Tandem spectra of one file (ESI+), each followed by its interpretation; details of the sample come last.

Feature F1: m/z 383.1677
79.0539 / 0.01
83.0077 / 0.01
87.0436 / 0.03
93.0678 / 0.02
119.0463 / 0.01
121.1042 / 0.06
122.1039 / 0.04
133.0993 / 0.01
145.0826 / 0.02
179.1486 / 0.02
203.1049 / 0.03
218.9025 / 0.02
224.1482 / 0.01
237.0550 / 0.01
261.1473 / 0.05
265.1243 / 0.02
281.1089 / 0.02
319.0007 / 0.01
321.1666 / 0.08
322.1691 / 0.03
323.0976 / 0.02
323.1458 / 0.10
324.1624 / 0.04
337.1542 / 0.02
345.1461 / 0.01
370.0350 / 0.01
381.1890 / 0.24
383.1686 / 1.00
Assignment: Ion formula probably C17H28NaO8+. Elutes at 4.6 min.

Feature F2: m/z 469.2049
91.0545 / 0.03 C7H7+
105.0677 / 0.06
119.0854 / 0.07 C9H11+
125.0577 / 0.02 C5H10NaO2+
137.0985 / 0.02
143.0337 / 0.04 C6H7O4+
145.0988 / 0.03
147.1162 / 0.19 C11H15+
148.1200 / 0.03
165.1245 / 0.03 C9H18NaO+
166.1425 / 0.02
187.0715 / 0.02 C10H12NaO2+
187.1558 / 0.03
204.0568 / 0.02
224.9703 / 0.02
225.0081 / 0.08
289.1396 / 0.02 C15H22NaO4+
290.1438 / 0.02
316.9874 / 0.02
331.0768 / 0.02
333.2483 / 0.02
349.1609 / 0.05 C17H26NaO6+
367.1323 / 0.02
407.2035 / 0.02 C20H32NaO7+ (CH2O3 lost)
409.1898 / 0.09
411.1828 / 0.02
467.2210 / 0.13
469.2022 / 1.00 C21H34NaO10+ (precursor)
Assignment: Ion formula probably C21H34NaO10+. Estimated probability 0.57. Elutes at 4.9 min.

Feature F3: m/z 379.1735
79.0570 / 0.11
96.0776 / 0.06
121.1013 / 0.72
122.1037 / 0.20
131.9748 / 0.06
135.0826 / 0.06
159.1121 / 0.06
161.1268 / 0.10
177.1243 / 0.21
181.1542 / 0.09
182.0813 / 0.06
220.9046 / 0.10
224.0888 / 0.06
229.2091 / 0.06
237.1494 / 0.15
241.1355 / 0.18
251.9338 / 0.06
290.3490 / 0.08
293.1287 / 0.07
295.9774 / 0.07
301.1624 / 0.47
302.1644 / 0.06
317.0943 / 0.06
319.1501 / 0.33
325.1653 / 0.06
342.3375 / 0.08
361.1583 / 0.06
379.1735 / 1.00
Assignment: Ion formula probably C18H28NaO7+. A better scan would help confirm this. Elutes at 4.6 min.

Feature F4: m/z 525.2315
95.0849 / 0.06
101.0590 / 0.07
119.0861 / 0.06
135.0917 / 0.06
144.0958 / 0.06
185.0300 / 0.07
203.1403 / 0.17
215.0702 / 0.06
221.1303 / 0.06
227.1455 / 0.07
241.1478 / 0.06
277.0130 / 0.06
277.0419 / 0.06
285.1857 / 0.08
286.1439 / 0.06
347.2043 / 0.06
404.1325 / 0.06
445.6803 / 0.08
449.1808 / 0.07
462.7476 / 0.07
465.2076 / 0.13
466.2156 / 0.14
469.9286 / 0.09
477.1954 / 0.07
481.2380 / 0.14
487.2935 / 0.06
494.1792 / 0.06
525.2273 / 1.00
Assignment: Ion formula probably C24H38NaO11+. A better scan would help confirm this. Elutes at 4.8 min.

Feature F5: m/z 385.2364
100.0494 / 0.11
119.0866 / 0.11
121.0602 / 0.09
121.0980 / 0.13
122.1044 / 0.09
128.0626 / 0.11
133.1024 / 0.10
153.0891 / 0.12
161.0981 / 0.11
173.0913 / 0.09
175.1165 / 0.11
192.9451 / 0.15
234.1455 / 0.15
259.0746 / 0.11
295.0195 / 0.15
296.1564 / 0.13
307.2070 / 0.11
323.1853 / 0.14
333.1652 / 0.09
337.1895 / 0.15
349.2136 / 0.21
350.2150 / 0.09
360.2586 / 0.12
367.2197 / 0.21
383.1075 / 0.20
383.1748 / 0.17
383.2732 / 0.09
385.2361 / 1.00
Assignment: Ion formula C24H33O4+; adduct and structure open. A better scan would help confirm this. Some main peaks are unassigned, so the spectrum may be mixed. Elutes at 4.7 min.

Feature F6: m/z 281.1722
85.0865 / 0.06
97.1009 / 0.05 C7H13+
143.0858 / 0.06 C11H11+
147.1164 / 0.05 C11H15+
154.1282 / 0.06
205.0112 / 0.08
213.9035 / 0.04
263.1614 / 0.16 C14H24NaO3+ (H2O lost)
279.2264 / 0.04
281.1717 / 1.00 C14H26NaO4+ (precursor)
Assignment: Ion formula probably C14H26NaO4+. Estimated probability 0.71. Elutes at 4.9 min.

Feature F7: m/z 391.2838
81.0722 / 0.09
129.1154 / 0.08
144.0679 / 0.09
147.1148 / 0.19
151.1090 / 0.09
171.1197 / 0.13
173.0654 / 0.11
173.1291 / 0.12
201.1598 / 0.14
211.1479 / 0.11 C16H19+
214.1657 / 0.14
215.1793 / 0.64 C16H23+
216.1846 / 0.09
229.1589 / 0.16 C16H21O+
233.1899 / 0.14 C16H25O+
253.1984 / 0.09
309.2542 / 0.14
313.2746 / 0.09
327.2680 / 0.67 C23H35O+ (CH2O2 + H2O lost)
328.2725 / 0.27
329.2723 / 0.12
337.2527 / 0.28 C24H33O+ (3 H2O lost)
355.2623 / 0.57 C24H35O2+ (2 H2O lost)
356.2650 / 0.17
373.2741 / 1.00 C24H37O3+ (H2O lost)
374.2793 / 0.41
389.2557 / 0.12
391.2833 / 0.26 C24H39O4+ (precursor)
Assignment: Tentatively 12-Ketolithocholic acid, CC(CCC(=O)O)C1CCC2C3CCC4CC(O)CCC4(C)C3CC(=O)C12C or a related isomer (C24H38O4, [M+H]+). Likely class: Steroids and steroid derivatives. Estimated probability 0.51. Elutes at 4.8 min.
Structure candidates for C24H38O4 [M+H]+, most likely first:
12-Ketolithocholic acid, CC(CCC(=O)O)C1CCC2C3CCC4CC(O)CCC4(C)C3CC(=O)C12C 0.23
3beta-Hydroxy-11-oxo-5beta-cholan-24-oic Acid, CC(CCC(=O)O)C1CCC2C3CCC4CC(O)CCC4(C)C3C(=O)CC12C 0.08
3a,7k-chenodeoxy-cholic-acid, CC(CCC(=O)O)C1CCC2C3C(=O)CC4CC(O)CCC4(C)C3CCC12C 0.05
not listed 0.64

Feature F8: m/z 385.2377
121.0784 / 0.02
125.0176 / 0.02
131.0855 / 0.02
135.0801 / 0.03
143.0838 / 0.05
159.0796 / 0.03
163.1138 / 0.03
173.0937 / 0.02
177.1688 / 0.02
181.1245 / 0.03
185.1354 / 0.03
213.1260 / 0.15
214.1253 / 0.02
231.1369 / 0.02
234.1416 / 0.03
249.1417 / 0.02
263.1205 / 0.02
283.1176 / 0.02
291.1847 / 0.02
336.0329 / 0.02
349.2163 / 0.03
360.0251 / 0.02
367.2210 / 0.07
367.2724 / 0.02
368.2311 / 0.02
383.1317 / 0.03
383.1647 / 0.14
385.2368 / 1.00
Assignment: Ion formula probably C24H33O4+. Elutes at 4.7 min.

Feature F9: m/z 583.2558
89.0591 / 0.03
126.0910 / 0.04 C7H12NO+
166.1897 / 0.04
168.1072 / 0.04
225.1875 / 0.04
241.1817 / 0.08 C17H23N+•
259.2076 / 0.04
263.8187 / 0.03
269.1311 / 0.09 C21H17+
271.1167 / 0.05 C13H19O6+
285.1207 / 0.04
293.8154 / 0.04
297.1248 / 0.49 C20H15N3+•
298.1243 / 0.10
299.1319 / 0.05
299.1798 / 0.04 C23H23+
300.1448 / 0.06 C14H22NO6+
433.1716 / 0.04 C32H21N2+
440.0749 / 0.05
461.2610 / 0.05
465.2295 / 0.04 C29H29N4O2+
467.2295 / 0.04
470.1456 / 0.08 C27H22N2O6+•
487.0650 / 0.04
529.1594 / 0.08
543.9210 / 0.03
551.3946 / 0.04
583.2578 / 1.00 C33H35N4O6+ (precursor)
Assignment: Likely formula C33H34N4O6 ([M+H]+, ion C33H35N4O6+). Estimated probability 0.82. Elutes at 4.8 min.

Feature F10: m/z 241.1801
79.0535 / 0.02 C6H7+
81.0642 / 0.02
93.0715 / 0.02
95.0671 / 0.02
95.0851 / 0.03 C7H11+
107.0847 / 0.02 C8H11+
111.0454 / 0.02
121.0998 / 0.05
123.1177 / 0.04
125.0592 / 0.03 C7H9O2+
126.0829 / 0.01
135.1146 / 0.02
141.1263 / 0.21 C9H17O+
163.1477 / 0.04 C12H19+ (C2H6O3 lost)
170.9201 / 0.02
174.9640 / 0.02
177.1648 / 0.05
181.1593 / 0.08 C12H21O+ (C2H4O2 lost)
182.1674 / 0.02
198.9052 / 0.01
199.9709 / 0.02
201.0185 / 0.01
223.1718 / 0.02
230.0632 / 0.03
234.9200 / 0.02
241.1795 / 1.00 C14H25O3+ (precursor)
Assignment: Ion formula C14H25O3+; adduct and structure open. A better scan would help confirm this. Estimated probability 0.93. Elutes at 4.8 min.

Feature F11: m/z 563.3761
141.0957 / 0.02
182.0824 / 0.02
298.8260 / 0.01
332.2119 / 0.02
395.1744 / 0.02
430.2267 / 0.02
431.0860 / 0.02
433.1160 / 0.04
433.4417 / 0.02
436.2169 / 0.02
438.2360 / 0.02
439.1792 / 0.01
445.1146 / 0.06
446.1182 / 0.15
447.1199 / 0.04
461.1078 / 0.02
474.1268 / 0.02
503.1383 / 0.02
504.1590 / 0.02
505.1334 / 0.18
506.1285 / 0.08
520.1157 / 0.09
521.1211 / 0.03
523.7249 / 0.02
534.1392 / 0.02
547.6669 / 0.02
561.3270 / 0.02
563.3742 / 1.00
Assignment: Ion formula probably C27H56NaO10+. This ion alone may not settle the call. Elutes at 4.7 min.

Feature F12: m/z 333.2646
81.0690 / 0.09 C6H9+
97.0997 / 0.14
111.1259 / 0.07
127.1113 / 0.14 C8H15O+
135.1149 / 0.21
139.0858 / 0.06
139.1128 / 0.10
147.1153 / 0.12
149.1270 / 0.06
149.9603 / 0.06
173.1210 / 0.06
183.1448 / 0.05
196.1492 / 0.05
199.1309 / 0.06
201.1468 / 0.22
203.1216 / 0.07
203.1421 / 0.08
217.1420 / 0.08 C11H21O4+
231.9222 / 0.06
233.2366 / 0.07
243.2131 / 0.10
261.2213 / 0.19 C18H29O+ (H8O4 lost)
272.9292 / 0.05
279.2317 / 1.00 C18H31O2+ (3 H2O lost)
280.2317 / 0.19
297.2388 / 0.29
298.2501 / 0.07
331.2169 / 0.05
Assignment: Ion formula probably C18H37O5+. Estimated probability 0.51. Elutes at 4.8 min.
Structure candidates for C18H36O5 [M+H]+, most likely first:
9,10,12-trihydroxyoctadecanoic acid, CCCCCCC(O)CC(O)C(O)CCCCCCCC(=O)O 0.14
Isophloionolic acid, O=C(O)CCCCCCCC(O)C(O)CCCCCCCCO 0.07
9,10,13-trihydroxystearic acid, CCCCCC(O)CCC(O)C(O)CCCCCCCC(=O)O 0.03
not listed 0.76

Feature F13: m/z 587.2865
105.0708 / 0.05
173.1301 / 0.06
177.1108 / 0.05
181.0905 / 0.04
183.0763 / 0.04 C8H11N2O3+
196.0242 / 0.04 C8H6NO5+
225.1022 / 0.04 C14H13N2O+
226.1104 / 0.06
227.1171 / 0.05 C14H15N2O+
229.1338 / 0.05 C14H17N2O+
240.1266 / 0.05
256.1248 / 0.06
281.1394 / 0.06
297.1180 / 0.07 C12H17N4O5+
299.1371 / 0.77 C17H19N2O3+
300.1404 / 0.11
301.1460 / 0.08
318.1610 / 0.04
329.1281 / 0.05 C21H17N2O2+
407.2200 / 0.06
425.2085 / 0.04
437.1722 / 0.06
452.2094 / 0.05 C32H26N3+
516.3074 / 0.04
558.0223 / 0.05
566.1722 / 0.05
585.2679 / 0.35
587.2858 / 1.00 C33H39N4O6+ (precursor)
Assignment: Ion formula probably C33H39N4O6+. Likely class: Tetrapyrroles and derivatives. Estimated probability 0.60. Elutes at 4.7 min.
Structure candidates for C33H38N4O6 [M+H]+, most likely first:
CC=C1C(=Cc2[nH]c(C=c3[nH]c(=CC4=NC(=O)C(CC)=C4C)c(C)c3CCC(=O)O)c(CCC(=O)O)c2C)N=C(O)C1C 0.10
not listed 0.90

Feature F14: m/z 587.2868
89.0583 / 0.04
98.0739 / 0.03
133.0910 / 0.02
166.0872 / 0.02
174.0860 / 0.02 C6H12N3O3+
175.0942 / 0.03
176.1106 / 0.03
221.1365 / 0.03
255.1166 / 0.04 C20H15+
271.1444 / 0.06 C16H19N2O2+
295.0791 / 0.02
299.1381 / 0.40 C17H19N2O3+
300.0766 / 0.02 C18H10N3O2+
300.1451 / 0.09 C14H22NO6+
301.1500 / 0.03
333.1876 / 0.02
387.2177 / 0.03
407.2278 / 0.02 C20H31N4O5+
456.2545 / 0.03 C30H34NO3+
463.2009 / 0.03 C30H27N2O3+
465.2197 / 0.03
470.2612 / 0.02
524.7838 / 0.03
527.2408 / 0.02
581.7757 / 0.02
585.1169 / 0.02
585.2700 / 0.13
587.2856 / 1.00 C33H39N4O6+ (precursor)
Assignment: Ion formula probably C33H39N4O6+. Likely class: Tetrapyrroles and derivatives. Estimated probability 0.83. Elutes at 4.7 min.
Structure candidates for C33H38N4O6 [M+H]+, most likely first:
CC=C1C(=Cc2[nH]c(C=c3[nH]c(=CC4=NC(=O)C(CC)=C4C)c(C)c3CCC(=O)O)c(CCC(=O)O)c2C)N=C(O)C1C 0.18
C=Cc1c(CC2=NC(=O)C(CCC(=O)O)=C2C)[nH]c(Cc2[nH]c(CC3=NC(=O)C(CCC(=O)O)=C3C)c(C)c2CC)c1C 0.05
not listed 0.77

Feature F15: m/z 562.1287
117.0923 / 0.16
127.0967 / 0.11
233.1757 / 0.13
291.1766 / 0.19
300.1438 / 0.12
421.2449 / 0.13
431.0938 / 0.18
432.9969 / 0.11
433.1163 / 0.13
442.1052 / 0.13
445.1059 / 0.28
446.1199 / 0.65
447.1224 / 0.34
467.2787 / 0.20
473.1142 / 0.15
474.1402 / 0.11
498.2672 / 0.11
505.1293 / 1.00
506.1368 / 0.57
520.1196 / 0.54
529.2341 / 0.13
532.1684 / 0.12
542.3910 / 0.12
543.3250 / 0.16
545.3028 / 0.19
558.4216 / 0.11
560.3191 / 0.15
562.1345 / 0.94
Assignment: Losses from the precursor: C2H2O to 520.1196. Elutes at 4.7 min.

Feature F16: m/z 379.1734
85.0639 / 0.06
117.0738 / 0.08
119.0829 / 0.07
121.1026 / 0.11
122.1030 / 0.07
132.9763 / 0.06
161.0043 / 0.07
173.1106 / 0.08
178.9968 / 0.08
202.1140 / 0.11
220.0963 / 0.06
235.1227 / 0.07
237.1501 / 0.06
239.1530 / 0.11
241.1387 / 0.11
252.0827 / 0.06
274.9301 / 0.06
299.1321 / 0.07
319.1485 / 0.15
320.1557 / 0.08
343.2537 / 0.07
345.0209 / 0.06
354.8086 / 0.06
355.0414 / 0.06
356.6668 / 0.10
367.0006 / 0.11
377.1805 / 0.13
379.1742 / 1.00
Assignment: Ion formula C18H28NaO7+; adduct and structure open. A better scan would help confirm this. Elutes at 4.5 min.

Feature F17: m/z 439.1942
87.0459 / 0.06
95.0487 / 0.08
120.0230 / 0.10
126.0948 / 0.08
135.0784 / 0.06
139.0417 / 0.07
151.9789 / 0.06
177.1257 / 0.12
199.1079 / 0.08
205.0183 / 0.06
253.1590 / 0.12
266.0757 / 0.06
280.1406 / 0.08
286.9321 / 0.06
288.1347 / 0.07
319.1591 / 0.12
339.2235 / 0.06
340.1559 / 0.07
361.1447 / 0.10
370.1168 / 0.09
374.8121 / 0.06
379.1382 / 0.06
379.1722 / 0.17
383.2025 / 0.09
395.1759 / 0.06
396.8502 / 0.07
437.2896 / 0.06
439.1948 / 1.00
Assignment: Ion formula probably C20H32NaO9+. A better scan would help confirm this. Elutes at 4.5 min.

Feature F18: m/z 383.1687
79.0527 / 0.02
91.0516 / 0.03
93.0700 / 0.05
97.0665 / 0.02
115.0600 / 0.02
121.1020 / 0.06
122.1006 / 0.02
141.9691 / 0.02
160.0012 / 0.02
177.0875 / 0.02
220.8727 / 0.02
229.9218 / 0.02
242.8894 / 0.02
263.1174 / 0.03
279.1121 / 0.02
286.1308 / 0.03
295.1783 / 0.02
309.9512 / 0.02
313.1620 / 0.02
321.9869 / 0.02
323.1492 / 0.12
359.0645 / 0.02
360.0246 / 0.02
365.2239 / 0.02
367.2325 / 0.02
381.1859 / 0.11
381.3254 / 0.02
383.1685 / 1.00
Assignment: Ion formula probably C17H28NaO8+. A better scan would help confirm this. Elutes at 4.6 min.

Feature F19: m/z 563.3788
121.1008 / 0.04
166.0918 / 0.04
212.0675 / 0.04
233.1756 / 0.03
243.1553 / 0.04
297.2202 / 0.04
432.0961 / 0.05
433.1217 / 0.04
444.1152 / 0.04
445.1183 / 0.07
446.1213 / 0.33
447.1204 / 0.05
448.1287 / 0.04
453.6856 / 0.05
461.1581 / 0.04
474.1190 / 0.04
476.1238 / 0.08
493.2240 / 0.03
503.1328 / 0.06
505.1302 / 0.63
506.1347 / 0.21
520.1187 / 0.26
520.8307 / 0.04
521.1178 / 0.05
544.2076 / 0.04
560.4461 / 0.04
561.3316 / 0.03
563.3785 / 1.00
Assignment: Ion formula probably C27H56NaO10+. This ion alone may not settle the call. Some main peaks are unassigned, so the spectrum may be mixed. Elutes at 4.7 min.

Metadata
Species: Homo sapiens
Acquired on: maXis impact HD
Preparation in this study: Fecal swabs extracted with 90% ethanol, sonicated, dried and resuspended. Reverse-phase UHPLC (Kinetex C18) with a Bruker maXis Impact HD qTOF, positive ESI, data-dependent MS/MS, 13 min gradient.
Extract: 90% ethanol-water
Material: stool (fecal swab)
Method: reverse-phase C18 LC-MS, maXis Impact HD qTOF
Title: American Gut Phase 1 - Metabolomics
Repository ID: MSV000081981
